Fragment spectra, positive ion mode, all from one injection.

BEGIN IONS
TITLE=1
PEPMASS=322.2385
322.238 100 precursor
291.213 9
290.211 45 C18H28NO2+
263.221 3
262.214 8
192.139 4 C12H18NO+
180.129 2
179.128 5
137.083 1
136.075 5 C8H10NO+
123.068 4
122.060 1
END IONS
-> [M+H]+ of C19H31NO3; a weak lead is methyl 12-(5-hydroxy-6-methyl-2-pyridinyl)dodecanoate, COC(=O)CCCCCCCCCCCc1ccc(O)c(C)n1 or something close to it. Confidence 0.51. tR 287 s.
Possible structures for C19H31NO3 [M+H]+ (probability): methyl 12-(5-hydroxy-6-methyl-2-pyridinyl)dodecanoate, COC(=O)CCCCCCCCCCCc1ccc(O)c(C)n1 0.27 | other 0.73

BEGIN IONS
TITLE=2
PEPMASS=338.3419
338.342 100 precursor
321.315 44 C22H41O+
303.304 45 C22H39+
163.148 39 C12H19+
149.132 60 C11H17+
142.123 32 C8H16NO+
139.112 39 C9H15O+
135.116 88 C10H15+
128.106 41 C7H14NO+
125.096 49 C8H13O+
121.101 62 C9H13+
114.091 61 C6H12NO+
111.116 42 C8H15+
111.080 37 C7H11O+
109.101 31 C8H13+
107.085 44 C8H11+
100.076 54 C5H10NO+
97.101 73 C7H13+
97.065 45 C6H9O+
95.086 47 C7H11+
93.070 34 C7H9+
83.086 69 C6H11+
END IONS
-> Ion C22H44NO+, likely [M+H]+ of C22H43NO; structure open. Class: Fatty Acyls. Confidence 0.96. tR 553 s.

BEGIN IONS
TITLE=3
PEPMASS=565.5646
565.573 9
327.335 21 C20H43N2O+
312.313 6
311.314 15
310.311 83 C20H40NO+
309.326 16 C20H41N2+
300.303 13
299.305 34 C18H39N2O+
284.812 5
283.280 16
282.278 100 C18H36NO+
281.295 13 C18H37N2+
END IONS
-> Likely N-[2-(hexadecanoylamino)ethyl]octadecanamide, CCCCCCCCCCCCCCCCCC(=O)NCCNC(=O)CCCCCCCCCCCCCCC or a close isomer (C36H72N2O2, [M+H]+). Confidence 0.73. tR 567 s.
Possible structures for C36H72N2O2 [M+H]+ (probability): N-[2-(hexadecanoylamino)ethyl]octadecanamide, CCCCCCCCCCCCCCCCCC(=O)NCCNC(=O)CCCCCCCCCCCCCCC 0.73 | other 0.27

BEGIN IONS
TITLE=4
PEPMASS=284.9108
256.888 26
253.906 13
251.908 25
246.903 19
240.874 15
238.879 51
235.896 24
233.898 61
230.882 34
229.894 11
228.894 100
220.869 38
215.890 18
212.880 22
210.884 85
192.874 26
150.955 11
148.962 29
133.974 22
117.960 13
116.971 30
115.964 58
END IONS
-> Likely inorganic or metal-containing ion. Confidence 0.80. tR 624 s.

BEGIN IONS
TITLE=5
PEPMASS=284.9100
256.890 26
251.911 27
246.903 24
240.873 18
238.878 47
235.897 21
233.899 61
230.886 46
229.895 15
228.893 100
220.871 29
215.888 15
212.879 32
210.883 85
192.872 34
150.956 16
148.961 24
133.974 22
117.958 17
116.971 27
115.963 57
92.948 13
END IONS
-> Likely inorganic or metal-containing ion. Confidence 0.80. tR 655 s.

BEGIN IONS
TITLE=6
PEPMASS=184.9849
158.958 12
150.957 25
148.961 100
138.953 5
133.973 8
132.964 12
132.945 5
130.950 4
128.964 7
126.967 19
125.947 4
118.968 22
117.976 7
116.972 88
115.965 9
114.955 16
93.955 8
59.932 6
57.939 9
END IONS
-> Likely inorganic or metal-containing ion. Confidence 0.80. tR 660 s.

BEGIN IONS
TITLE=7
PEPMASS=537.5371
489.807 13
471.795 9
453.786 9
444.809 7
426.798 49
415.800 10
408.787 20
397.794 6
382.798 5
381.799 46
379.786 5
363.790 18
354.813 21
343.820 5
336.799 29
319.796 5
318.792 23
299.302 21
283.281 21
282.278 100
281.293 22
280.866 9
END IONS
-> [M+H]+ of C34H68N2O2; a weak lead is N-[2-(hexadecanoylamino)ethyl]hexadecanamide, CCCCCCCCCCCCCCCC(=O)NCCNC(=O)CCCCCCCCCCCCCCC or something close to it. Some main peaks are unassigned, so the spectrum may be mixed. tR 683 s.

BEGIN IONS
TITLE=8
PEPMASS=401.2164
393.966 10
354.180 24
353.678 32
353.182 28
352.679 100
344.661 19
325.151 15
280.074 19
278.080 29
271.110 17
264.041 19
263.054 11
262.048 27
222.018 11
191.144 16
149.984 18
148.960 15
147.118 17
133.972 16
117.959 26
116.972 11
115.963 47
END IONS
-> Likely metal adduct ion. Confidence 0.53. tR 684 s.

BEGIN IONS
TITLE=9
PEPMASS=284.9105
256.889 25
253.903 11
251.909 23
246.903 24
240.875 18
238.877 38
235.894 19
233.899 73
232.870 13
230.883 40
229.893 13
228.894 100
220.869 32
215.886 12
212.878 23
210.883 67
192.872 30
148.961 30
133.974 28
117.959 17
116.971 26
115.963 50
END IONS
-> Likely inorganic or metal-containing ion. Confidence 0.80. tR 687 s.

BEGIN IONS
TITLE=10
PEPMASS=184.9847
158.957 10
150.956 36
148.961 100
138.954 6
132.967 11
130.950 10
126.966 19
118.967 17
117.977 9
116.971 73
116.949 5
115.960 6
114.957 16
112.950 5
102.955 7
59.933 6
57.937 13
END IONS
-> Likely inorganic or metal-containing ion. Confidence 0.80. tR 691 s.

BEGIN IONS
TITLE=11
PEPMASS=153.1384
153.139 100 precursor
125.107 14 C7H13N2+
108.080 4 C7H10N+
96.082 8 C6H10N+
END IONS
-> Composition C9H17N2+; not identified further. This scan alone may not settle the call. Confidence 0.91. tR 727 s.

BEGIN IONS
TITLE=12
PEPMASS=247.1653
165.114 10 C8H13N4+
148.086 23 C8H10N3+
125.088 4
124.087 100 C6H10N3+
107.060 8 C6H7N2+
83.060 3
END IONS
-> Tentative composition C12H19N6+. Confidence 0.74. tR 729 s.

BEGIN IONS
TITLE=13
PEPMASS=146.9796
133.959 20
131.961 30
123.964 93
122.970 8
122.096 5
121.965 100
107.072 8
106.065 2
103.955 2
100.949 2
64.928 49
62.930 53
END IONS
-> Likely inorganic or metal-containing ion. Confidence 0.80. tR 730 s.

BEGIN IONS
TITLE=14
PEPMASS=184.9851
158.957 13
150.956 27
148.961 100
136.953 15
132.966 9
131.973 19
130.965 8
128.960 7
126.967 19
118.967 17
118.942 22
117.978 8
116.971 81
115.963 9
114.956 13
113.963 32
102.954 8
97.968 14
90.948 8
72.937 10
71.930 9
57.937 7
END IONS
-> Likely inorganic or metal-containing ion. Confidence 0.80. tR 734 s.

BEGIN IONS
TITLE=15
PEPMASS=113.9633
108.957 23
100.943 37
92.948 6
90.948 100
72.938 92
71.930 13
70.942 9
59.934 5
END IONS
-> Likely inorganic or metal-containing ion. Confidence 0.80. tR 737 s.

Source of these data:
MS platform: impact
Sample metadata: method: C18 RP-UHPLC, Bruker Maxis Impact, positive mode LC-MS/MS; run type: blank
Tags: GNPS, Metabolomics, mus musculus
